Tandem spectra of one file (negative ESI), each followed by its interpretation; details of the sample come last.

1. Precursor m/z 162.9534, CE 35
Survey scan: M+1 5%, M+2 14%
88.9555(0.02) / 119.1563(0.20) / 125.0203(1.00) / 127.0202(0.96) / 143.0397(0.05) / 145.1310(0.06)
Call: Best ion formula, uncertain: C6H3Cl2O-. The selected precursor is its M+2 isotope peak. Observed at 43.8 min.

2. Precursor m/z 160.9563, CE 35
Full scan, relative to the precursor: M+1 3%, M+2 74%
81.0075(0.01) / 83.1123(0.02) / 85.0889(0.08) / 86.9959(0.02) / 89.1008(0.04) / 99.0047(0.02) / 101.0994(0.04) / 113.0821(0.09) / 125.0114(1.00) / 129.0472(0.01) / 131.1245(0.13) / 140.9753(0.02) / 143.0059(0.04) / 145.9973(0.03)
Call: The ion is C6H3Cl2O-. A better scan would help confirm this. Much of the strong signal is not assigned to this ion. Observed at 43.8 min.

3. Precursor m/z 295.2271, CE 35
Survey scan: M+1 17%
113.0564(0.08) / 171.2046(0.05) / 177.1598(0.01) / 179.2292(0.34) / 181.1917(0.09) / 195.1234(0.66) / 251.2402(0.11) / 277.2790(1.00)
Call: Best ion formula, uncertain: C18H31O3-. A better scan would help confirm this. Much of the strong signal is not assigned to this ion. Observed at 43.8 min.

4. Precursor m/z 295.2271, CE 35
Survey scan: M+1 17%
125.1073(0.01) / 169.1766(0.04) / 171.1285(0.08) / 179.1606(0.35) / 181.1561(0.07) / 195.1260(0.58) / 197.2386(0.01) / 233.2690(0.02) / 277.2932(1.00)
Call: Best ion formula, uncertain: C18H31O3-. A better scan would help confirm this. Much of the strong signal is not assigned to this ion. Observed at 43.8 min.

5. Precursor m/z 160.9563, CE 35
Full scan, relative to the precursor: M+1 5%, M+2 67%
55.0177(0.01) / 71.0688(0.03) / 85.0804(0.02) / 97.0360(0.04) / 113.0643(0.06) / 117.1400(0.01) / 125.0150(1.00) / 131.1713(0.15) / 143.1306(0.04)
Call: Best ion formula, uncertain: C6H3Cl2O-. A better scan would help confirm this. Much of the strong signal is not assigned to this ion. Observed at 43.8 min.

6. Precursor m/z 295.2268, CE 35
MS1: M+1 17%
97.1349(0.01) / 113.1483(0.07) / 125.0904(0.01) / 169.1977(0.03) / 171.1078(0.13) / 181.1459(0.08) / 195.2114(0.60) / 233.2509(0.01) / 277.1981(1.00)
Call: Best ion formula, uncertain: C18H31O3-. A better scan would help confirm this. Much of the strong signal is not assigned to this ion. Observed at 43.9 min.

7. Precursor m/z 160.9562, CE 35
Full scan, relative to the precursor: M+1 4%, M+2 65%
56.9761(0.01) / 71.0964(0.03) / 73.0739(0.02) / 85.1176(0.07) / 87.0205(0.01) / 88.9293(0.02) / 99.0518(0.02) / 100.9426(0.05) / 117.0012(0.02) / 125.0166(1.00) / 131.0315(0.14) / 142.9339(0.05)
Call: Best ion formula, uncertain: C6H3Cl2O-. A better scan would help confirm this. Much of the strong signal is not assigned to this ion. Observed at 43.9 min.

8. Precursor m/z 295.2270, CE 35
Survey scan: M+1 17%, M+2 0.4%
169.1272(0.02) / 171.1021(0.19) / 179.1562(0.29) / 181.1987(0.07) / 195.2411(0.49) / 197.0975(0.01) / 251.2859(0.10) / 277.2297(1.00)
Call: Best ion formula, uncertain: C18H31O3-. A better scan would help confirm this. Much of the strong signal is not assigned to this ion. Observed at 43.9 min.

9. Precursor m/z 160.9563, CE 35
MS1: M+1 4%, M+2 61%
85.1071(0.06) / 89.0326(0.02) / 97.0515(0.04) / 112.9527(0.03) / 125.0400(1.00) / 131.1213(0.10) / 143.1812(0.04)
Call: Best ion formula, uncertain: C6H3Cl2O-. A better scan would help confirm this. Much of the strong signal is not assigned to this ion. Observed at 43.9 min.

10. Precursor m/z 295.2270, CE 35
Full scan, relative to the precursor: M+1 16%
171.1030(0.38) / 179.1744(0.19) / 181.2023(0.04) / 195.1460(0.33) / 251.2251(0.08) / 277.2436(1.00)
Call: Best ion formula, uncertain: C18H31O3-. A better scan would help confirm this. Much of the strong signal is not assigned to this ion. Observed at 43.9 min.

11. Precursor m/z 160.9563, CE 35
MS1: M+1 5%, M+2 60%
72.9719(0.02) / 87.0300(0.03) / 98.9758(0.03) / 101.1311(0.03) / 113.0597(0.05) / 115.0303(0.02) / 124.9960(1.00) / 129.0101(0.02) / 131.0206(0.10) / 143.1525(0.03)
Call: Best ion formula, uncertain: C6H3Cl2O-. A better scan would help confirm this. Much of the strong signal is not assigned to this ion. Observed at 43.9 min.

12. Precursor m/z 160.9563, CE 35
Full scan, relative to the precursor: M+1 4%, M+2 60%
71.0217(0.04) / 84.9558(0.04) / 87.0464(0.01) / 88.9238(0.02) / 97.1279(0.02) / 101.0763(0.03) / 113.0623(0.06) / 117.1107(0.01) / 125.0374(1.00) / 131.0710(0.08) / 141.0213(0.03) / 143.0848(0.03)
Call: Best ion formula, uncertain: C6H3Cl2O-. A better scan would help confirm this. Much of the strong signal is not assigned to this ion. Observed at 43.9 min.

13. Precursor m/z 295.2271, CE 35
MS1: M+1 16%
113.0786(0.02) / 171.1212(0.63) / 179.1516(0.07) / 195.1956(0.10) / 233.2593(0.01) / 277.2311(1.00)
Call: Best ion formula, uncertain: C18H31O3-. A better scan would help confirm this. Much of the strong signal is not assigned to this ion. Observed at 44.0 min.

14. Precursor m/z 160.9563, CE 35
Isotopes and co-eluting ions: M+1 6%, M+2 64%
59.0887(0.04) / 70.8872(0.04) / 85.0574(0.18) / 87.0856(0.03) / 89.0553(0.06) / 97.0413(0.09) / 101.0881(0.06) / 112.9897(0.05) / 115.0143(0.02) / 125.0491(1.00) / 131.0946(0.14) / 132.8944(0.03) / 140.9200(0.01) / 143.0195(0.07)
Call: Best ion formula, uncertain: C6H3Cl2O-. A better scan would help confirm this. Much of the strong signal is not assigned to this ion. Observed at 44.0 min.

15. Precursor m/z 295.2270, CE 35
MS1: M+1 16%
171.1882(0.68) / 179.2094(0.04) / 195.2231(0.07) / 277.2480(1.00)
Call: Best ion formula, uncertain: C18H31O3-. A better scan would help confirm this. Much of the strong signal is not assigned to this ion. Observed at 44.0 min.

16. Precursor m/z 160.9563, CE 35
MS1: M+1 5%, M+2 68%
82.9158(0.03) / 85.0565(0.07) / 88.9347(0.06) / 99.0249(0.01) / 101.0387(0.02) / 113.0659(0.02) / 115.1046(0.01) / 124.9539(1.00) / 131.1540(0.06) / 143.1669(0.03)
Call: Best ion formula, uncertain: C6H3Cl2O-. A better scan would help confirm this. Much of the strong signal is not assigned to this ion. Observed at 44.0 min.

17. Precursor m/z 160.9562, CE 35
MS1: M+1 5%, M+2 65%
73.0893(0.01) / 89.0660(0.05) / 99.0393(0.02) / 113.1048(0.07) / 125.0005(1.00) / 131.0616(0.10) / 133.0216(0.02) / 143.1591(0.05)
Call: The ion is C6H3Cl2O-. A better scan would help confirm this. Much of the strong signal is not assigned to this ion. Observed at 44.1 min.

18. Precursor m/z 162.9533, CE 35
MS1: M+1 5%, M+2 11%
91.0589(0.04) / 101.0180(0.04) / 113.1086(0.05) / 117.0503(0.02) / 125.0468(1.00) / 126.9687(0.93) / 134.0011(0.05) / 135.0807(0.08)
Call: Best ion formula, uncertain: C6H3Cl2O-. The selected precursor is its M+2 isotope peak. Observed at 44.1 min.

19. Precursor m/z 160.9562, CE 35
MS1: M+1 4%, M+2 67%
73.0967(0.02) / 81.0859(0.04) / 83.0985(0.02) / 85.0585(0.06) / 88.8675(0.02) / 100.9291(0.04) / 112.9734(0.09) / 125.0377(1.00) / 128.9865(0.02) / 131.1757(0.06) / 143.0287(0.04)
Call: The ion is C6H3Cl2O-. A better scan would help confirm this. Much of the strong signal is not assigned to this ion. Observed at 44.1 min.

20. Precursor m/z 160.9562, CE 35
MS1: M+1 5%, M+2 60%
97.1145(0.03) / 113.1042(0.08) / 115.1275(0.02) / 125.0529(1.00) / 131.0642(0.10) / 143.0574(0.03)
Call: The ion is C6H3Cl2O-. A better scan would help confirm this. Much of the strong signal is not assigned to this ion. Observed at 44.1 min.

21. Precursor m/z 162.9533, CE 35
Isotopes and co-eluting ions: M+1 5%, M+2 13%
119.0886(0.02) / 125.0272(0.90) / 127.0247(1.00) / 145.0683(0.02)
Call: Best ion formula, uncertain: C6H3Cl2O-. The selected precursor is its M+2 isotope peak. Observed at 44.1 min.

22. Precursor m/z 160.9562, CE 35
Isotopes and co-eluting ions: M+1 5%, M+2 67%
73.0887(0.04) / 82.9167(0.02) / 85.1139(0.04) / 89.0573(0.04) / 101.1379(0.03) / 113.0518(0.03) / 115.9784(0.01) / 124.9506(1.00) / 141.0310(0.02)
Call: The ion is C6H3Cl2O-. A better scan would help confirm this. Much of the strong signal is not assigned to this ion. Observed at 44.2 min.

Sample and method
Listed for the study as a whole: Jatropha curcas, blank sample
Acquired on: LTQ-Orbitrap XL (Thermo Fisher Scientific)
Run details: isolate: KDRI2022_SE15_JC0002; tissue: fruit; organism: Jatropha curcas; dev stage: stage 2
Project: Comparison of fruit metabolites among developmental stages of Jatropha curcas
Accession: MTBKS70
